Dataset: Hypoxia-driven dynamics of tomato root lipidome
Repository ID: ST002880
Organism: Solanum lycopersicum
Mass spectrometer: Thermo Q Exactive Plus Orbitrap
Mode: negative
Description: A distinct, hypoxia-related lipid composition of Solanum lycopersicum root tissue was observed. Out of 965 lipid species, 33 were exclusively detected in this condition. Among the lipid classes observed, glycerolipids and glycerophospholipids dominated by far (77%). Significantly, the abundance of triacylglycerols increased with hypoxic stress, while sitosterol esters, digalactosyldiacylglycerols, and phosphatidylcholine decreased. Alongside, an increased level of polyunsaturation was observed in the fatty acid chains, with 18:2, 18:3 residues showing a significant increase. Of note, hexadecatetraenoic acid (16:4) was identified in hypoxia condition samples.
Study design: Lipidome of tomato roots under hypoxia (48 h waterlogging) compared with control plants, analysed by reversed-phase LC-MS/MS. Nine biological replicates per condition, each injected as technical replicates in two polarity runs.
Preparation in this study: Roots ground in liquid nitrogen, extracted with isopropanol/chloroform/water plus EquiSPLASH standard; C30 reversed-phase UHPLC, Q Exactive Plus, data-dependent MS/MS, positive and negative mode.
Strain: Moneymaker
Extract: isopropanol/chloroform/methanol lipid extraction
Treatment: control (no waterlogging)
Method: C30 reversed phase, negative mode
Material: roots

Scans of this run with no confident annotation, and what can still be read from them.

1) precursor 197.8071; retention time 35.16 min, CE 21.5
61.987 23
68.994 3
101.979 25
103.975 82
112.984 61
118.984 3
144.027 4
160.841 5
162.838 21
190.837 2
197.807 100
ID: Reads as inorganic or metal-containing ion. The spectrum may be mixed.

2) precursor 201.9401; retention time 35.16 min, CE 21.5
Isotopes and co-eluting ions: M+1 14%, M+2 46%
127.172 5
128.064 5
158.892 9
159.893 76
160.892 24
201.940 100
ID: Reads as inorganic or metal-containing ion.

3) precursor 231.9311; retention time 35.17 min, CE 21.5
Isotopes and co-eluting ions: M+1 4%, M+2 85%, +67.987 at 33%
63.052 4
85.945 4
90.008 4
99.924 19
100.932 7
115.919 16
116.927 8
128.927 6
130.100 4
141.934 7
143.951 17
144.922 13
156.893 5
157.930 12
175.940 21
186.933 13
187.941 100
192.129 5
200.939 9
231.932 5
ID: Reads as inorganic or metal-containing ion.

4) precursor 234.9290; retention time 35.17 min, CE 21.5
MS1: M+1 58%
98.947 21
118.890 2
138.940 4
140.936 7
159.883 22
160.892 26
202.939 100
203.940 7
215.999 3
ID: Reads as inorganic or metal-containing ion.

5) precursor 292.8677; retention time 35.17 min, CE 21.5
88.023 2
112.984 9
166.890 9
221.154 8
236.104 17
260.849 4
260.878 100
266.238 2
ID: Reads as inorganic or metal-containing ion.

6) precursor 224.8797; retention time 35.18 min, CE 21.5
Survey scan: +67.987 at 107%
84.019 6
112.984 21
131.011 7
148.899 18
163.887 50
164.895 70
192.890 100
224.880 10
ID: Reads as inorganic or metal-containing ion.

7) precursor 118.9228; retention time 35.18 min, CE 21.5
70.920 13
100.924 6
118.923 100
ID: Reads as inorganic or metal-containing ion. A better scan would help confirm this. The spectrum may be mixed.

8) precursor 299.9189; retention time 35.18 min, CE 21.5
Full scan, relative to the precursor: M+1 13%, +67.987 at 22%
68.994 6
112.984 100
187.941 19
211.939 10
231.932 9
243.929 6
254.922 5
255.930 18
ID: Reads as inorganic or metal-containing ion.

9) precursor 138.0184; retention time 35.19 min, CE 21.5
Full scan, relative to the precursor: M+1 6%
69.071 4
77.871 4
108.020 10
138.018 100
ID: Reads as inorganic or metal-containing ion. A better scan would help confirm this.

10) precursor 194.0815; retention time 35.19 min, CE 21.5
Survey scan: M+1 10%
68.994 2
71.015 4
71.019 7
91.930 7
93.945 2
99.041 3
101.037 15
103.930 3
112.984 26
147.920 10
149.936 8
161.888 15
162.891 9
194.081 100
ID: Reads as inorganic or metal-containing ion. A better scan would help confirm this.

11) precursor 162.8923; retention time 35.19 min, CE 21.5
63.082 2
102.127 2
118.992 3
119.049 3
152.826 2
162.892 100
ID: Reads as inorganic or metal-containing ion. A better scan would help confirm this.

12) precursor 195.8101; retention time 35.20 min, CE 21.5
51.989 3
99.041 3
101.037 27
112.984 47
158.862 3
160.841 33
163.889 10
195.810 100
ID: Reads as inorganic or metal-containing ion.

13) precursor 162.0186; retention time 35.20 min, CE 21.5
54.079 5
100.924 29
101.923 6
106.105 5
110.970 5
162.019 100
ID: Reads as inorganic or metal-containing ion. The spectrum may be mixed.

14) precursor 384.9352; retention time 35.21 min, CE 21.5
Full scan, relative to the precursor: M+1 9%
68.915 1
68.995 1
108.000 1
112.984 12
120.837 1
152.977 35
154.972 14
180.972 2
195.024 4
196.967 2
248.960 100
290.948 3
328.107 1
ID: Reads as inorganic or metal-containing ion.

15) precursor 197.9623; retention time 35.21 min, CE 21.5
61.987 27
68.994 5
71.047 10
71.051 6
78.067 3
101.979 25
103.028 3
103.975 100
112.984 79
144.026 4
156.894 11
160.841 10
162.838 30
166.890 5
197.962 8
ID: Reads as inorganic or metal-containing ion.
